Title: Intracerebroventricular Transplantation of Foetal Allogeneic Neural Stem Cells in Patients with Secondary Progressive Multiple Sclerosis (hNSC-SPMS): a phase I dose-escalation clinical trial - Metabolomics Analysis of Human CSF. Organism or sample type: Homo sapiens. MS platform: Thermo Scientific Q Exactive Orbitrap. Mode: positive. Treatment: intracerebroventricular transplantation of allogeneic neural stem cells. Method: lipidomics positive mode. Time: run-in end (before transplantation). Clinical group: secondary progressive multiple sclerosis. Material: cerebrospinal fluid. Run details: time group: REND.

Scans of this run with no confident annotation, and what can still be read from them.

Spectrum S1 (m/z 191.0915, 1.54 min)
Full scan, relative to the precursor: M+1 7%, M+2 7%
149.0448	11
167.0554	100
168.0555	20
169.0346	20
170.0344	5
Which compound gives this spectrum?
Likely siloxane background ion.

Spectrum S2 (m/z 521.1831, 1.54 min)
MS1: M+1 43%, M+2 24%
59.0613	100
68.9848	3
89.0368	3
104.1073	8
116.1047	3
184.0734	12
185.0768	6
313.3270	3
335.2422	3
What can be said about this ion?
No confident match or formula.

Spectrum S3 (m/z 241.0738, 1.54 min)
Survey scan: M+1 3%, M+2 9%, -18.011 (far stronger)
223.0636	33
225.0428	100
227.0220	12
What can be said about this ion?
Likely siloxane background ion.

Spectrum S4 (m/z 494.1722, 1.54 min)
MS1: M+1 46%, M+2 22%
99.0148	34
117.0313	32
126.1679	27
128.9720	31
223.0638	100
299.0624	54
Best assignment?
Likely siloxane background ion. This scan alone may not settle the call.

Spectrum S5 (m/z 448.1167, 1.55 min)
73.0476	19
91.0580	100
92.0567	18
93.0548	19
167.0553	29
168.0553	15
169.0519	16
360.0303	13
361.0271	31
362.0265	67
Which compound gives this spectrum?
Likely metal adduct ion.

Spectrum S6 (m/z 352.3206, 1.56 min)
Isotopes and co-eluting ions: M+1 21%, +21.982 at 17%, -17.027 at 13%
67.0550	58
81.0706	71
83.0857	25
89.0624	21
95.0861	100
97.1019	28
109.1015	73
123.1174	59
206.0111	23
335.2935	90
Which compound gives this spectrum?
C22H42NO2+; most likely C22H38O2 as [M+NH4]+. No structure assigned. Class: Fatty Acyls.
Peak formulas, by exact mass: m/z 67.0550 C5H7+; m/z 81.0706 C6H9+; m/z 83.0857 C6H11+; m/z 95.0861 C7H11+; m/z 97.1019 C7H13+; m/z 109.1015 C8H13+; m/z 123.1174 C9H15+; m/z 335.2935 C22H39O2+ (loss of NH3)

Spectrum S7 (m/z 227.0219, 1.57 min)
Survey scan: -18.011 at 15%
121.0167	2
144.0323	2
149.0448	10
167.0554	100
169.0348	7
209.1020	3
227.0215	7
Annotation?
Likely siloxane background ion.

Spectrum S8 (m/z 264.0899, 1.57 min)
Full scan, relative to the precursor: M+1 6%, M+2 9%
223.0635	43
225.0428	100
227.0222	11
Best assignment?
Likely siloxane background ion.
